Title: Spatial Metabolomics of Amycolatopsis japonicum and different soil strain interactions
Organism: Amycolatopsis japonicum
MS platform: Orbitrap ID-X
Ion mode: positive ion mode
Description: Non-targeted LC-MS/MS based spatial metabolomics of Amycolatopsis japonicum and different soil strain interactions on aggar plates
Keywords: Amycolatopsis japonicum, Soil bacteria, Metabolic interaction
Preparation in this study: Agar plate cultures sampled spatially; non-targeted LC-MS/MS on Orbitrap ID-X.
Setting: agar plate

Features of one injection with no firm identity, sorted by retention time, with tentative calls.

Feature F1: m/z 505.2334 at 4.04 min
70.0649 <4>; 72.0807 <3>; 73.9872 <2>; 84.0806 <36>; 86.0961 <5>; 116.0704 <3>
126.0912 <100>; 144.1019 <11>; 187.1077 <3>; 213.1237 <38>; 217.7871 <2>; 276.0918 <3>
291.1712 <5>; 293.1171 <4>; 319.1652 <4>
Tentative formulas, best first: C29H33N2O6+, score 0.66. If C29H33N2O6+: peaks explained: 319.1652 C17H23N2O4+, 293.1171 C19H17O3+, 291.1712 C16H23N2O3+, 213.1237 C10H17N2O3+, 144.1019 C7H14NO2+, 126.0912 C7H12NO+, 86.0961 C5H12N+, 84.0806 C5H10N+, 70.0649 C4H8N+. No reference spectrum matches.

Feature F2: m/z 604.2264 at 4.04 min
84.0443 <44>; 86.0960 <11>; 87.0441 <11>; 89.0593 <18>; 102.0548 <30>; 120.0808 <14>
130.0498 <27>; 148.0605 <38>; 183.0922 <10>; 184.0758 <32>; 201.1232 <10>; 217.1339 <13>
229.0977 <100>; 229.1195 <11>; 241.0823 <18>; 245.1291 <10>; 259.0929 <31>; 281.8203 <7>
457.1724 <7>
Small ions: 148.0605 C5H10NO4+, 130.0498 C5H8NO3+, 120.0808 C8H10N+, 102.0548 C4H8NO2+, 89.0593 C4H9O2+, 87.0441 C4H7O2+, 86.0960 C5H12N+, 84.0443 C4H6NO+. No confident formula. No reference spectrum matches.

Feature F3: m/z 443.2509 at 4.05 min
68.9867 <5>; 70.0650 <12> C4H8N+; 72.0805 <7> C4H10N+; 86.0963 <100> C5H12N+; 116.0706 <32> C5H10NO2+; 174.9633 <6>
197.0920 <41> C9H13N2O3+; 213.0344 <9>; 239.1391 <6> C12H19N2O3+
C20H35N4O7+; most likely C20H34N4O7 as [M+H]+. No structure assigned.
